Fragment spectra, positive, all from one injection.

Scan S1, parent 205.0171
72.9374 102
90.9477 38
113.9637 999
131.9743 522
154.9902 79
Likely inorganic or metal-containing ion. RT 8.6 min.

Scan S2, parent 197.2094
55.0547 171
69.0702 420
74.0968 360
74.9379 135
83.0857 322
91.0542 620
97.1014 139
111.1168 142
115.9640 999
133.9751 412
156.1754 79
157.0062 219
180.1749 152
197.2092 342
Unknown. RT 8.6 min.

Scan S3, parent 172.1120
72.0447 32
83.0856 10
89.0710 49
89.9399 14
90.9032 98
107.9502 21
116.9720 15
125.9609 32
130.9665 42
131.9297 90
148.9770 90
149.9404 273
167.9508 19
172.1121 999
Unassigned. RT 8.6 min.

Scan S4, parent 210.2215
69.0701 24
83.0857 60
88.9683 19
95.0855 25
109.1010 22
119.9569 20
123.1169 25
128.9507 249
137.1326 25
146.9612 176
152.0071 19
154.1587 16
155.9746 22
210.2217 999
Tentative composition C14H28N+. The call may need more than this one scan. RT 8.6 min.

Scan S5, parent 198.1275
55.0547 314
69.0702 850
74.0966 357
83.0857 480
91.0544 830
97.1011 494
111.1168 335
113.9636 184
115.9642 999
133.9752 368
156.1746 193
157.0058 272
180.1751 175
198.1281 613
Composition C14H16N+; not identified further. RT 8.6 min.

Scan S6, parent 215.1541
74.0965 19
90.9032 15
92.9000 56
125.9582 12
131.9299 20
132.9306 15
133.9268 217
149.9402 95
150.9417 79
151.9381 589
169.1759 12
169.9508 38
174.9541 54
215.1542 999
Likely inorganic or metal-containing ion. RT 8.7 min.

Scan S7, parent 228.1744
70.0165 21
213.1520 28 <C15H19N+•>
228.1754 999 <C16H22N+ (precursor)>
Tentative composition C16H22N+. A better scan would help confirm this. RT 8.7 min.

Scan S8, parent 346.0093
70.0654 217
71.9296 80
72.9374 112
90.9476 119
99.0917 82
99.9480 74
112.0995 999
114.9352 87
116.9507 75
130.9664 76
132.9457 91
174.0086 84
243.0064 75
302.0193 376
Reads as iron adduct ion (FeC10H14N2O8+). RT 8.7 min.

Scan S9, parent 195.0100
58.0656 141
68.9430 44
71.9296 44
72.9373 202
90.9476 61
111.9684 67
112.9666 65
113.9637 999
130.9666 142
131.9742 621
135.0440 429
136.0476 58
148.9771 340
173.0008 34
Likely inorganic or metal-containing ion. RT 8.7 min.

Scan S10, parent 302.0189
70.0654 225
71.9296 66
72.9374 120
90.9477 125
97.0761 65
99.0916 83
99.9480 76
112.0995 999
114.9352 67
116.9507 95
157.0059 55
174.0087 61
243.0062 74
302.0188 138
Unknown. RT 8.7 min.

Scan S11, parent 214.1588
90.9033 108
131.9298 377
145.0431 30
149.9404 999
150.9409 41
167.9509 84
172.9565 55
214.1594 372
Likely inorganic or metal-containing ion. RT 8.7 min.

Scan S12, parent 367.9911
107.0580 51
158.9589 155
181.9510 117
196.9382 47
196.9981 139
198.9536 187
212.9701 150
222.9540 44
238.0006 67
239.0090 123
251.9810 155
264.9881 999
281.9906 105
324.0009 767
Reads as iron adduct ion (FeC9H14NO11+). RT 8.7 min.

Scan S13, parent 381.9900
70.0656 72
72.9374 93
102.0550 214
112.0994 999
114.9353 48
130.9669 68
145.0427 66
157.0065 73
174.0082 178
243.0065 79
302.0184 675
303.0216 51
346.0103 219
Unknown. RT 8.7 min.

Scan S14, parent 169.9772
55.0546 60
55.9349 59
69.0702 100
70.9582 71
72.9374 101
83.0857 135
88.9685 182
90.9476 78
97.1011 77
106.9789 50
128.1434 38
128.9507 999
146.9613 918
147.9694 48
Likely inorganic or metal-containing ion. RT 8.8 min.

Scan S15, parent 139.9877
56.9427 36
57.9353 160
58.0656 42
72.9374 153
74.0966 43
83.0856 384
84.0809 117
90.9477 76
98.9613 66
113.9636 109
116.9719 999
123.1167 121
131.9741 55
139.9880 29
Likely inorganic or metal-containing ion. A better scan would help confirm this. RT 8.8 min.

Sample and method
Organism or sample type: Rattus norvegicus
Instrument: Q Exactive
Preparation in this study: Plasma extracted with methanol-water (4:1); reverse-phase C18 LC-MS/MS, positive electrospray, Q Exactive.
Treatment: prebiotic diet
Material: blood plasma
Latitude and longitude as deposited: 40.10 N, 102.50 W
Extract: methanol-water (4:1)
Method: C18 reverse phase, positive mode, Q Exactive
Strain: Sprague-Dawley
Light cycle: normal light-dark
Time: day 60
Study: ONR Primary - Rat - plasma
